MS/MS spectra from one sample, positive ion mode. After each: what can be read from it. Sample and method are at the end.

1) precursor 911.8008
93.0702|0.08 C7H9+
95.0854|0.66 C7H11+
97.1011|0.29 C7H13+
109.1012|0.37 C8H13+
111.1162|0.14 C8H15+
121.1011|0.15 C9H13+
123.1168|0.23 C9H15+
135.1174|0.15 C10H15+
137.1329|0.12 C10H17+
203.0522|0.06
216.7929|0.05
247.2365|0.06
265.0073|0.06
265.2516|0.08 C18H33O+
283.0186|1.00
324.3180|0.06
403.9622|0.05
509.9876|0.05
531.3853|0.06
577.5196|0.09 C37H69O4+
605.5500|0.77 C39H73O4+
607.5637|0.29 C39H75O4+
627.5315|0.30 C36H71N2O6+
629.5412|0.14
633.5779|0.17 C36H77N2O6+
655.5455|0.06
688.0139|0.06
911.8029|0.81 C54H107N2O8+ precursor
Interpretation: Ion formula probably C54H107N2O8+. This spectrum alone may not be enough to confirm it. tR 71.9 min.

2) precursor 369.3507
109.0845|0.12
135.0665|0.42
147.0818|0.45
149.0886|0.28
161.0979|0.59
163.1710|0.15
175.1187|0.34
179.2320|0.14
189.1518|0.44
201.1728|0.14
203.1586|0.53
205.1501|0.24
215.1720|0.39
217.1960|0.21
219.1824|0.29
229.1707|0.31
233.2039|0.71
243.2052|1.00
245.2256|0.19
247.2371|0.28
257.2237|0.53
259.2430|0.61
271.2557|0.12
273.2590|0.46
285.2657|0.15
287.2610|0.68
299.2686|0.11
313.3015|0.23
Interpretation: Ion formula C27H45+; adduct and structure open. A better scan would help confirm this. Much of the strong signal is not assigned to this ion. tR 72.0 min.

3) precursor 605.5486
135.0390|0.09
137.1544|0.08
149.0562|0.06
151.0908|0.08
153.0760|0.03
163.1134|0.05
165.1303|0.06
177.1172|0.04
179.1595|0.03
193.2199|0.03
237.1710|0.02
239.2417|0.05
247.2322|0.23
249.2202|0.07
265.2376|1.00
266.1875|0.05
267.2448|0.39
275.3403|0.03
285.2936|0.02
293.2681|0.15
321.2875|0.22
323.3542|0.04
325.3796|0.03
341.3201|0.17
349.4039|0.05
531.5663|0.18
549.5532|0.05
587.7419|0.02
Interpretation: Ion formula C39H73O4+; adduct and structure open. A better scan would help confirm this. Much of the strong signal is not assigned to this ion. tR 71.9 min.

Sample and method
Organism: Homo sapiens
Acquired on: LTQ Orbitrap Velos
Preparation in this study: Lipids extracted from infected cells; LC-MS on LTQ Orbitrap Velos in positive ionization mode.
Dose: MOI 5
Time: 48 h post-infection
Treatment: mock infection
Strain: 2B4
Material: cells
Method: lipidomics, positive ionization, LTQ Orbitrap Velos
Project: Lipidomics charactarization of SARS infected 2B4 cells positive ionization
Tags: proteomics
